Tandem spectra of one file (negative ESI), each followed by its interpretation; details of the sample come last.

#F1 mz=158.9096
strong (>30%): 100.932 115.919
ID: Reads as inorganic or metal-containing ion. Confidence 0.80. The spectrum may be mixed. It comes off at 19.6 min. CE 21.5.

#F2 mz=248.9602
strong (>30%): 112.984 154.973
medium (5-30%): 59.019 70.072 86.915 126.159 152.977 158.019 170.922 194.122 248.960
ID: Reads as inorganic or metal-containing ion. Confidence 0.80. It comes off at 19.5 min. CE 21.5.

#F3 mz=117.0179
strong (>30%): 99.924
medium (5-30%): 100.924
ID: Reads as inorganic or metal-containing ion. A better scan would help confirm this. Confidence 0.78. The spectrum may be mixed. It comes off at 19.6 min. CE 21.5.

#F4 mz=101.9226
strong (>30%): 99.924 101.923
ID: Reads as inorganic or metal-containing ion. A better scan would help confirm this. Confidence 0.78. The spectrum may be mixed. It comes off at 19.5 min. CE 21.5.

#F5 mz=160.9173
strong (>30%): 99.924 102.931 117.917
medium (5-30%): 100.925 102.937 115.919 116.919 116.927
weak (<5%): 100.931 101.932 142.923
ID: Reads as inorganic or metal-containing ion. Confidence 0.80. The spectrum may be mixed. It comes off at 19.5 min. CE 21.5.

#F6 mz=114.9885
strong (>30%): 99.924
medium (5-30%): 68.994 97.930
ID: Reads as inorganic or metal-containing ion. A better scan would help confirm this. Confidence 0.78. The spectrum may be mixed. It comes off at 19.6 min. CE 21.5.

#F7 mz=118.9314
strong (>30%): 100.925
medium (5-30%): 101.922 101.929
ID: Reads as inorganic or metal-containing ion. Confidence 0.80. The spectrum may be mixed. It comes off at 19.6 min. CE 21.5.

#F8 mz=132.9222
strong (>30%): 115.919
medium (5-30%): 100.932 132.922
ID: Reads as inorganic or metal-containing ion. A better scan would help confirm this. Confidence 0.78. It comes off at 19.6 min. CE 21.5.

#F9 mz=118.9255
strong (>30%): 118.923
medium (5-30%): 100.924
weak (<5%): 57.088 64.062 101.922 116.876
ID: Reads as inorganic or metal-containing ion. Confidence 0.65. The spectrum may be mixed. It comes off at 19.6 min. CE 21.5.

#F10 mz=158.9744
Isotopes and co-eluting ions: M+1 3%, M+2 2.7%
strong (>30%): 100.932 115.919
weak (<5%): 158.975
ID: Reads as inorganic or metal-containing ion. Confidence 0.80. It comes off at 19.6 min. CE 21.5.

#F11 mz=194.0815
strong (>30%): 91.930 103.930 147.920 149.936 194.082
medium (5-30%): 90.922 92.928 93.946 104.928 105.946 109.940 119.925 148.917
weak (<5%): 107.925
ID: Reads as inorganic or metal-containing ion. Confidence 0.80. The spectrum may be mixed. It comes off at 19.6 min. CE 21.5.

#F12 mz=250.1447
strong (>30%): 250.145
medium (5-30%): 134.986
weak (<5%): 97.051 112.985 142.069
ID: Reads as inorganic or metal-containing ion. A better scan would help confirm this. Confidence 0.78. It comes off at 19.6 min. CE 21.5.

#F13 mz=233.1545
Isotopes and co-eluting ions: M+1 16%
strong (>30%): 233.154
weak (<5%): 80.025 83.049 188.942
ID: Reads as inorganic or metal-containing ion. A better scan would help confirm this. Confidence 0.78. It comes off at 19.6 min. CE 21.5.

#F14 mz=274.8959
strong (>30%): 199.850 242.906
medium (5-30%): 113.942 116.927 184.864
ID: Reads as inorganic or metal-containing ion. Confidence 0.80. It comes off at 19.6 min. CE 21.5.

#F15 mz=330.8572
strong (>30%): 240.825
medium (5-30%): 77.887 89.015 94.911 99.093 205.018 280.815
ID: Reads as inorganic or metal-containing ion. Confidence 0.65. It comes off at 19.6 min. CE 21.5.

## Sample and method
Organism or sample type: Solanum lycopersicum
Instrument: Thermo Q Exactive Plus Orbitrap
Study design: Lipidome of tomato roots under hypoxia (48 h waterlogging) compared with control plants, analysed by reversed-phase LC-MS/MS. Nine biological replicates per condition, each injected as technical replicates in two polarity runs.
Treatment: control (no waterlogging)
Material: roots
Strain: Moneymaker
Extract: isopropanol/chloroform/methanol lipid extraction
Method: C30 reversed phase, negative mode
Study: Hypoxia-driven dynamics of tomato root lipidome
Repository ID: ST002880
